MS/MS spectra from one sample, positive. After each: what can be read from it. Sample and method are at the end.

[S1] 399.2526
105.033 ... 42 "C7H5O+", 163.076 ... 100 "C10H11O2+", 164.078 ... 7, 197.012 ... 5, 199.076 ... 6, 337.205 ... 6, 399.258 ... 6
Call: Tentatively Tri(butoxyethyl)phosphate, CCCCOCCOP(=O)(OCCOCCCC)OCCOCCCC (C18H39O7P, [M+H]+). A better scan would help confirm this. Estimated probability 0.68. RT 6.9 min.
Ranked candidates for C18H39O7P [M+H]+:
  Tri(butoxyethyl)phosphate, CCCCOCCOP(=O)(OCCOCCCC)OCCOCCCC (0.73)
  tris[1-(2-methylpropoxy)ethyl] phosphate, CC(C)COC(C)OP(=O)(OC(C)OCC(C)C)OC(C)OCC(C)C (0.03)
  tris[2-(2-methylpropoxy)ethyl] phosphate, CC(C)COCCOP(=O)(OCCOCC(C)C)OCCOCC(C)C (0.03)
  something else (0.21)

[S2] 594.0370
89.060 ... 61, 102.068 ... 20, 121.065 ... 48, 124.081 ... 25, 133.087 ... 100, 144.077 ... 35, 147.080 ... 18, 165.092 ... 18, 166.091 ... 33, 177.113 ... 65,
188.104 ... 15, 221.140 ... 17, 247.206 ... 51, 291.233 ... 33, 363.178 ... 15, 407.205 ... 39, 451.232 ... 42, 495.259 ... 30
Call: Fragments with one fitting formula: 89.060 C4H9O2+. Formula: undetermined. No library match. RT 6.9 min.

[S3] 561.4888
89.059 ... 18, 95.086 ... 8 "C7H11+", 121.064 ... 22 "C8H9O+", 124.082 ... 7, 133.086 ... 31, 177.114 ... 16, 247.207 ... 18 "C17H27O+", 291.233 ... 9 "C19H31O2+", 293.249 ... 8 "C19H33O2+", 307.264 ... 10 "C20H35O2+",
321.279 ... 7 "C21H37O2+", 407.205 ... 11, 419.390 ... 8 "C28H51O2+", 451.233 ... 11, 495.257 ... 8, 543.478 ... 11 "C36H63O3+", 559.380 ... 7, 561.490 ... 100 "C36H65O4+ precursor"
Call: Ion formula C36H65O4+; adduct and structure open. A better scan would help confirm this. Estimated probability 0.96. RT 6.9 min.

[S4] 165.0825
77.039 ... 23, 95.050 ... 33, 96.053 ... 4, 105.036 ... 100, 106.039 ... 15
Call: Best ion formula, uncertain: C10H11O2+. The selected precursor is its M+2 isotope peak. RT 6.8 min.

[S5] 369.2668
81.035 ... 20 "C5H5O+", 81.070 ... 20 "C6H9+", 85.029 ... 68 "C4H5O2+", 91.055 ... 14 "C7H7+", 95.050 ... 27 "C6H7O+", 95.086 ... 22 "C7H11+", 105.070 ... 22 "C8H9+", 107.086 ... 29 "C8H11+", 109.066 ... 15 "C7H9O+", 109.102 ... 29 "C8H13+",
133.102 ... 37 "C10H13+", 135.119 ... 18 "C10H15+", 147.118 ... 27 "C11H15+", 151.113 ... 100 "C10H15O+", 161.135 ... 24, 165.130 ... 30 "C11H17O+", 249.223 ... 22 "C17H29O+", 277.219 ... 73 "C18H29O2+"
Call: Likely the lipid MG 18:3;O (C21H36O5, [M+H]+). Estimated probability 0.71. RT 6.4 min.

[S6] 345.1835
105.034 ... 100 "C7H5O+", 155.071 ... 5, 163.077 ... 88 "C10H11O2+", 164.080 ... 12, 235.033 ... 5, 289.121 ... 8 "C11H23NaO5P+", 291.102 ... 18
Call: Best ion formula, uncertain: C15H31NaO5P+. A better scan would help confirm this. Estimated probability 0.74. RT 6.5 min.
Ranked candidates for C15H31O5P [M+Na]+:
  butyl 3-dibutoxyphosphorylpropanoate, CCCCOC(=O)CCP(=O)(OCCCC)OCCCC (0.29)
  butyl 2-dibutoxyphosphorylpropanoate, CCCCOC(=O)C(C)P(=O)(OCCCC)OCCCC (0.04)
  something else (0.67)

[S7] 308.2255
79.056 ... 8 "C6H7+", 91.055 ... 6 "C7H7+", 95.085 ... 7 "C7H11+", 97.103 ... 6 "C7H13+", 107.086 ... 12 "C8H11+", 138.129 ... 8 "C9H16N+", 150.132 ... 4, 164.109 ... 100 "C10H14NO+", 165.111 ... 20, 178.125 ... 8,
181.040 ... 6, 192.140 ... 75 "C12H18NO+", 193.143 ... 7, 247.204 ... 5 "C17H27O+", 275.159 ... 5, 288.198 ... 8, 290.215 ... 16 "C18H28NO2+", 293.216 ... 19
Call: Best ion formula, uncertain: C18H30NO3+. A better scan would help confirm this. Estimated probability 0.72. RT 6.3 min.

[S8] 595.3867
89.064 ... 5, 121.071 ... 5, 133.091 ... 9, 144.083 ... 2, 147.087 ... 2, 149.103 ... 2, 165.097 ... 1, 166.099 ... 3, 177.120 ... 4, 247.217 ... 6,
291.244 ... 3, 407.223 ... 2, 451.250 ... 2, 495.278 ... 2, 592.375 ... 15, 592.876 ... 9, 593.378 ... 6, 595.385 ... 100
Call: Best ion formula, uncertain: C31H56NaO9+. A better scan would help confirm this. RT 7.0 min.

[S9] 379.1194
105.034 ... 92 "C7H5O+", 106.038 ... 8, 163.077 ... 100 "C10H11O2+", 164.080 ... 11, 197.015 ... 5, 263.083 ... 7, 335.191 ... 5, 337.214 ... 4, 353.196 ... 5, 379.117 ... 9 "C20H20NaO6+ precursor"
Call: Likely formula C20H20O6 ([M+Na]+, ion C20H20NaO6+). A better scan would help confirm this. Estimated probability 0.71. RT 6.7 min.

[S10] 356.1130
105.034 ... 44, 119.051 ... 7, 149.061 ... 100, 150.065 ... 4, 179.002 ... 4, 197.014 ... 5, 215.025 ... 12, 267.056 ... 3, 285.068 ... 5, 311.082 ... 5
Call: Formula: undetermined. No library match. RT 6.1 min.

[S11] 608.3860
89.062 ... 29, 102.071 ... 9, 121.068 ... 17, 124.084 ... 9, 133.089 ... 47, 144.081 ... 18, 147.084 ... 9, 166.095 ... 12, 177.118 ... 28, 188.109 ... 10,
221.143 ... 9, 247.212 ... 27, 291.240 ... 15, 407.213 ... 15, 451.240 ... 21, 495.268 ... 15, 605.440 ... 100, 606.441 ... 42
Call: Best ion formula, uncertain: C26H58NO14+. A better scan would help confirm this. RT 6.9 min.

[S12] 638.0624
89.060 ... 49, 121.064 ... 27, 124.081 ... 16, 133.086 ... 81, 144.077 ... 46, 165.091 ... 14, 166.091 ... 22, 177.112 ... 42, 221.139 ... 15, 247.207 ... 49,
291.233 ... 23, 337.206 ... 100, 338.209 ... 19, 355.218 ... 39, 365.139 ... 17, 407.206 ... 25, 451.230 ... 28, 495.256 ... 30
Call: Fragments with one fitting formula: 89.060 C4H9O2+. Formula: undetermined. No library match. RT 6.9 min.

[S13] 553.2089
105.034 ... 4 "C7H5O+", 106.051 ... 6, 121.098 ... 1, 133.089 ... 1, 149.062 ... 2, 163.077 ... 2 "C10H11O2+", 167.106 ... 1, 233.081 ... 2, 243.103 ... 1 "C15H15O3+", 333.098 ... 21,
334.097 ... 2, 335.101 ... 1, 388.306 ... 2, 389.309 ... 1, 431.172 ... 16, 432.174 ... 3, 503.139 ... 1, 553.209 ... 100 "C28H34NaO10+ precursor"
Call: Likely formula C28H34O10 ([M+Na]+, ion C28H34NaO10+). Estimated probability 0.73. RT 6.8 min.
Ranked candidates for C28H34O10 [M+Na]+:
  bis[2-(2-benzoyloxyethoxy)ethyl] hexanedioate, O=C(CCCCC(=O)OCCOCCOC(=O)c1ccccc1)OCCOCCOC(=O)c1ccccc1 (0.07)
  O=C(CCC(=O)OCCOCCOC(=O)c1ccccc1)OCCCOCCCOC(=O)c1ccccc1 (in silico) (0.04)
  something else (0.89)

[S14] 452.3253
89.060 ... 22 "C4H9O2+", 101.096 ... 7 "C6H13O+", 105.034 ... 6 "C7H5O+", 107.071 ... 11 "C4H11O3+", 111.045 ... 21 "C6H7O2+", 145.124 ... 21 "C8H17O2+", 149.059 ... 4 "C9H9O2+", 155.071 ... 100 "C8H11O3+", 156.077 ... 8, 157.088 ... 20 "C8H13O3+",
163.134 ... 47 "C8H19O3+", 173.083 ... 19 "C8H13O4+", 217.108 ... 15 "C10H17O5+", 255.160 ... 14, 261.136 ... 11, 295.077 ... 6, 317.200 ... 23, 449.256 ... 5
Call: Tentatively Bis[2-(2-butoxyethoxy)ethyl] hexandioate, CCCCOCCOCCOC(=O)CCCCC(=O)OCCOCCOCCCC (C22H42O8, [M+NH4]+). Estimated probability 0.67. RT 6.7 min.
Ranked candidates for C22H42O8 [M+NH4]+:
  Bis[2-(2-butoxyethoxy)ethyl] hexandioate, CCCCOCCOCCOC(=O)CCCCC(=O)OCCOCCOCCCC (0.67)
  bis[2-[2-(2-methylpropoxy)ethoxy]ethyl] hexanedioate, CC(C)COCCOCCOC(=O)CCCCC(=O)OCCOCCOCC(C)C (0.05)
  something else (0.28)

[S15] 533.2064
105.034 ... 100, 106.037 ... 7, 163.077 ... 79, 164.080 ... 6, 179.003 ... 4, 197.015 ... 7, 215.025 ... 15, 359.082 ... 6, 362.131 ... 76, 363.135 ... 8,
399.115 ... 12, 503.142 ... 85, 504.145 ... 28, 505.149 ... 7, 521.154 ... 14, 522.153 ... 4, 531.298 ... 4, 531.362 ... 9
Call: Best ion formula, uncertain: C26H26FN8O4+. This spectrum alone may not be enough to confirm it. Estimated probability 0.54. RT 6.6 min.
Ranked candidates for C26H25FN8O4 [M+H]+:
  C#CCN(Cc1cc2c(=O)[nH]c(C)nc2cc1C)c1ccc(C(=O)NC(CCc2nn[nH]n2)C(=O)O)c(F)c1 (0.36)
  something else (0.64)

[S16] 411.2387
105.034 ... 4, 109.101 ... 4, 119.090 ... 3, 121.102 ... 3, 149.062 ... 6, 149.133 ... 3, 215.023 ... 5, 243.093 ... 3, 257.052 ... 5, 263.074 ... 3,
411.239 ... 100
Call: Best ion formula, uncertain: C20H36NaO7+. This ion alone may not settle the call. RT 6.2 min.

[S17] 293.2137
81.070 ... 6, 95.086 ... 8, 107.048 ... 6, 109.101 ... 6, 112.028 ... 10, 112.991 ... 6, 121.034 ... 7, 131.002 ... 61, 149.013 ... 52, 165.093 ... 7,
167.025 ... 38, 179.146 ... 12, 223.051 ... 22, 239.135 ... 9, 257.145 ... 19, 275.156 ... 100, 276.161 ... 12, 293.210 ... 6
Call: Best ion formula, uncertain: C18H29O3+. A better scan would help confirm this. Some main peaks are unassigned, so the spectrum may be mixed. RT 6.4 min.

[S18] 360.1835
105.034 ... 27 "C7H5O+", 149.061 ... 100 "C9H9O2+", 150.065 ... 11, 201.151 ... 4
Call: Best ion formula, uncertain: C20H26NO5+. Estimated probability 0.53. RT 6.0 min.

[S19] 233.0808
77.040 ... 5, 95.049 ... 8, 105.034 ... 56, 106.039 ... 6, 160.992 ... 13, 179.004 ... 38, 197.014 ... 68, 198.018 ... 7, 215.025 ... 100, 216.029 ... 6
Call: Ion formula C11H14NaO4+; adduct and structure open. This ion alone may not settle the call. Some main peaks are unassigned, so the spectrum may be mixed. RT 6.7 min.

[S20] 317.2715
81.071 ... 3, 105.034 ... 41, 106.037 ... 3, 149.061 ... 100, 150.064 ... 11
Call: Likely formula C18H36O4 ([M+H]+, ion C18H37O4+). RT 6.3 min.

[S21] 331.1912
105.035 ... 31 "C7H5O+", 119.049 ... 4 "C8H7O+", 149.061 ... 100 "C9H9O2+", 150.065 ... 11, 163.077 ... 6 "C10H11O2+", 331.189 ... 8 "C18H28NaO4+ precursor"
Call: Tentatively 2-(2-heptoxyethoxy)ethyl benzoate, CCCCCCCOCCOCCOC(=O)c1ccccc1 (C18H28O4, [M+Na]+). Estimated probability 0.58. RT 6.4 min.
Ranked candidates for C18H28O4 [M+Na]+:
  2-(2-heptoxyethoxy)ethyl benzoate, CCCCCCCOCCOCCOC(=O)c1ccccc1 (0.58)
  something else (0.42)

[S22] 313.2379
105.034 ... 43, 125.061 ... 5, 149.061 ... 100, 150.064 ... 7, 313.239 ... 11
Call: Candidate ion formulas, none certain: C18H33O4+ (75% of fragment height). The first would be C18H32O4 as [M+H]+. Assuming C18H33O4+: fragment formulas: 149.061 C9H9O2+, 125.061 C7H9O2+, 105.034 C7H5O+. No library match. RT 6.6 min.

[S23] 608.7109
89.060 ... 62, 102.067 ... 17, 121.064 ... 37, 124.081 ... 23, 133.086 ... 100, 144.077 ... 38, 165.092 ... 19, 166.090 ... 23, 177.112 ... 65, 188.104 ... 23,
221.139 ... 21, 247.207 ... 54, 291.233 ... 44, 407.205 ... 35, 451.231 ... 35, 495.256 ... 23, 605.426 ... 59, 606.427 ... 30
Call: Fragments with one fitting formula: 89.060 C4H9O2+. Formula: undetermined. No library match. RT 6.9 min.

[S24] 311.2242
81.071 ... 5 "C6H9+", 91.056 ... 3, 95.087 ... 6 "C7H11+", 105.034 ... 43 "C7H5O+", 105.070 ... 6 "C8H9+", 107.086 ... 6 "C8H11+", 109.101 ... 4, 121.067 ... 4, 125.097 ... 5 "C8H13O+", 131.086 ... 6 "C10H11+",
140.995 ... 5, 149.061 ... 100 "C9H9O2+", 149.097 ... 7 "C10H13O+", 165.129 ... 6 "C11H17O+", 247.206 ... 7 "C17H27O+", 275.201 ... 4, 293.215 ... 52 "C18H29O3+", 294.216 ... 7
Call: Likely formula C18H30O4 ([M+H]+, ion C18H31O4+). Estimated probability 0.88. RT 6.3 min.

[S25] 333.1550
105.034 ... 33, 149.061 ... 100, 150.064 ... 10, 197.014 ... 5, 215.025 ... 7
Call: Tentatively Diethylene glycol dibenzoate, O=C(OCCOCCOC(=O)c1ccccc1)c1ccccc1 (C18H18O5, [M+NH4]+). The selected precursor is its M+1 isotope peak. Estimated probability 0.68. RT 6.0 min.

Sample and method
Organism or sample type: Homo sapiens
Acquired on: maXis
Preparation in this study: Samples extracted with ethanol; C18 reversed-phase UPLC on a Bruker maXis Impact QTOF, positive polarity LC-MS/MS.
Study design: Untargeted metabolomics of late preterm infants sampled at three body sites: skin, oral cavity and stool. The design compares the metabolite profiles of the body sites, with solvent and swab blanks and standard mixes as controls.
Clinical group: healthy late preterm infant
Material: feces
Method: C18 RP-UPLC maXis Impact positive mode
